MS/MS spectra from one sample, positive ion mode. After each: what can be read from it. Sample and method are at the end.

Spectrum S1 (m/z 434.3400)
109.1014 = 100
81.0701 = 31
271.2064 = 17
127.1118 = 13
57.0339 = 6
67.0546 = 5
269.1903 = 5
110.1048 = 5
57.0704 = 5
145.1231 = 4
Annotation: Tentative formulas, best first: C23H49NO4P+, score 0.17. Fragments with one fitting formula: 127.1118 C8H15O+, 109.1014 C8H13+, 81.0701 C6H9+, 67.0546 C5H7+, 57.0704 C4H9+, 57.0339 C3H5O+. RT 304 s.

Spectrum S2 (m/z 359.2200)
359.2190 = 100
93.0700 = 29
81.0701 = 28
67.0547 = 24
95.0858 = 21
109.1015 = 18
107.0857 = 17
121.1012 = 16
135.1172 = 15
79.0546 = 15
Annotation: C20H32NaO4+; most likely C20H32O4 as [M+Na]+. No structure assigned. Estimated probability 0.86. RT 321 s.
Peaks: 67.0547: C5H7+; 79.0546: C6H7+; 81.0701: C6H9+; 93.0700: C7H9+; 95.0858: C7H11+; 107.0857: C8H11+; 109.1015: C8H13+; 121.1012: C9H13+; 135.1172: C10H15+; 359.2190: C20H32NaO4+ precursor
Candidates for C20H32O4 [M+Na]+, with the chance of each: CC(=O)OCCC1C(COC(C)=O)=CCC2C(C)(C)CCCC12C: 7%; CC(=O)OCCC=C(CCC=C(C)CCC=C(C)C)COC(C)=O: 5%; none of these: 88%

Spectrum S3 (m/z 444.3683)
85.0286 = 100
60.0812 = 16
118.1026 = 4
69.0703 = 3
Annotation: Tentatively the lipid CAR 18:0;O (C25H49NO5, [M+H]+). Estimated probability 0.68. RT 332 s.
Peaks: 60.0812: C3H10N+; 85.0286: C4H5O2+

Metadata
Organism or sample type: Mus musculus
Mass spectrometer: Q Exactive
Material: jejunum
Extract: methanol-water (1:1)
Method: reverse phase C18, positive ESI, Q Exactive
Dataset: ABX 3D Mouse Plates 1-16
